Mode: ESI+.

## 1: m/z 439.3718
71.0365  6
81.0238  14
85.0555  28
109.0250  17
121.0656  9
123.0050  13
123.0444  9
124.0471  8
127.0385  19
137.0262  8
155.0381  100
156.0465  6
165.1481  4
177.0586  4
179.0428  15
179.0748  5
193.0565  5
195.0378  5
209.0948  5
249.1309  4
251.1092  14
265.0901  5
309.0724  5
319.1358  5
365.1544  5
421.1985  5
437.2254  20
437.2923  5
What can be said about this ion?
By mass alone: 127.0385 C6H7O3+, 123.0444 C7H7O2+. Elutes at 325 s.

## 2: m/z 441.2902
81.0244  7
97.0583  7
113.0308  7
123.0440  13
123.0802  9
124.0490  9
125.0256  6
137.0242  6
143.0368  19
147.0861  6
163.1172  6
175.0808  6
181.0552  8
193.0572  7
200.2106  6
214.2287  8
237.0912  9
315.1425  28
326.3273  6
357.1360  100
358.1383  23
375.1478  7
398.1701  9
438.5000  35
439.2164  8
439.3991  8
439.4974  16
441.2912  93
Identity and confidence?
By mass alone: 123.0802 C8H11O+, 123.0440 C7H7O2+. Elutes at 282 s.

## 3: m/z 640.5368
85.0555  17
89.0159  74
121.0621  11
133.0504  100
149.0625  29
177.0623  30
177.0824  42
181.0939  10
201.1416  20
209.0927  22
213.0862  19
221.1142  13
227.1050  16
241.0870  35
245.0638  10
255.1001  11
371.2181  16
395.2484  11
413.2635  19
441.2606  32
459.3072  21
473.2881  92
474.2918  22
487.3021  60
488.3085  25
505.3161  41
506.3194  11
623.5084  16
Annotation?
Losses from the precursor: NH3 to 623.5084. By mass alone: 133.0504 C6H5N4+. Elutes at 275 s.

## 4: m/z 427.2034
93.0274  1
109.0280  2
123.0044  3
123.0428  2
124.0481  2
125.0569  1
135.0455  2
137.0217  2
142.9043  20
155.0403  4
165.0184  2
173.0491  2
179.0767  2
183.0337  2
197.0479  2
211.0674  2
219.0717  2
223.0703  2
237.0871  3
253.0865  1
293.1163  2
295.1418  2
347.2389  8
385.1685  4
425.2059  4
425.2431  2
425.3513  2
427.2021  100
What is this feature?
By mass alone: 109.0280 C6H5O2+. Elutes at 345 s.

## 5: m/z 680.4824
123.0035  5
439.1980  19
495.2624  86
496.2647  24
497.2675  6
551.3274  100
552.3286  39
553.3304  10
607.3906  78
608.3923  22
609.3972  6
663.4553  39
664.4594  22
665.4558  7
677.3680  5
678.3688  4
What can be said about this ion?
Likely Tris(2,4-di-tert-butylphenyl)phosphate, CC(C)(C)c1ccc(OP(=O)(Oc2ccc(C(C)(C)C)cc2C(C)(C)C)Oc2ccc(C(C)(C)C)cc2C(C)(C)C)c(C(C)(C)C)c1 (C42H63O4P, [M+NH4]+). Elutes at 405 s.
Ranked candidates for C42H63O4P [M+NH4]+: Tris(2,4-di-tert-butylphenyl)phosphate, CC(C)(C)c1ccc(OP(=O)(Oc2ccc(C(C)(C)C)cc2C(C)(C)C)Oc2ccc(C(C)(C)C)cc2C(C)(C)C)c(C(C)(C)C)c1: 79%; other: 21%
Peaks: 551.3274 C34H48O4P+; 607.3906 C38H56O4P+; 663.4553 C42H64O4P+; 664.4594 C42H65O4P+•

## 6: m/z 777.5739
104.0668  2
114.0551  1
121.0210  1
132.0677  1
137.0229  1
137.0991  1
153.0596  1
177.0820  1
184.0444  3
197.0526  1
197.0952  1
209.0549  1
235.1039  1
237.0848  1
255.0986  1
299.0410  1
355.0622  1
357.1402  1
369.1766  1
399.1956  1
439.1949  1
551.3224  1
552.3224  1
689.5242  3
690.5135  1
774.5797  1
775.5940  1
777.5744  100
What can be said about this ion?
By mass alone: 137.0229 C7H5O3+, 114.0551 C5H8NO2+. Elutes at 274 s.

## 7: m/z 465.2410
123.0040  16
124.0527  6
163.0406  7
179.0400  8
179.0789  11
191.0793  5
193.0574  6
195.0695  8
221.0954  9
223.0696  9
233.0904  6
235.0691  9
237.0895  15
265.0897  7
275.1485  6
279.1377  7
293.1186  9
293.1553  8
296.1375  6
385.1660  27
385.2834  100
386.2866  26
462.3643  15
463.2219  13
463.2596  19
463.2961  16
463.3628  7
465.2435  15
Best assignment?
Losses from the precursor: SO3 to 385.2834. Elutes at 323 s.

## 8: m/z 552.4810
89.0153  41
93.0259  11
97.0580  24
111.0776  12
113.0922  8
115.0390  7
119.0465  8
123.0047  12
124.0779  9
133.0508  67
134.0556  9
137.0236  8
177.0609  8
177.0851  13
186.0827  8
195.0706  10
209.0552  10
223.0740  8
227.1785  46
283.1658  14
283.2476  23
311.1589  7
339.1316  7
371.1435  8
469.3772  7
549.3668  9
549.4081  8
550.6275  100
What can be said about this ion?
By mass alone: 133.0508 C6H5N4+, 115.0390 C5H7O3+. Elutes at 277 s.

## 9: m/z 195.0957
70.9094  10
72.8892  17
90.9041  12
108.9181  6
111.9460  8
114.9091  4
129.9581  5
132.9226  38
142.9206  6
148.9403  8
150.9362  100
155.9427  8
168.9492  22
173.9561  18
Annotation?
Likely inorganic or metal-containing ion. Elutes at 565 s.

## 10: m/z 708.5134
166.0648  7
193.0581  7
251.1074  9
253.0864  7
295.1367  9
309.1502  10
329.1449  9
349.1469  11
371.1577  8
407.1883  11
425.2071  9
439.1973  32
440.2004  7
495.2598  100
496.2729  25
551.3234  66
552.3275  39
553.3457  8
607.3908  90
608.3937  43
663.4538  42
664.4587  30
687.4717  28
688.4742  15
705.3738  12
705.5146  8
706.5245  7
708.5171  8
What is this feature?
Losses from the precursor: C2H7N to 663.4538. Elutes at 405 s.

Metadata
Organism or sample type: Pseudo-nitzschia multistriata
Acquired on: impact HD
Study design: and exo-metabolomes of different Pseudo-nitzschia multistriata diatom strains were profiled by LC-MS/MS. Cell pellets (endometabolome) and culture medium extracts (exometabolome) from many strains were analysed, together with medium blanks and QC runs.
Material: culture supernatant (exometabolome)
Extract: methanol; C18 solid phase extraction
Project: Pseudo-nitzschia multistriata
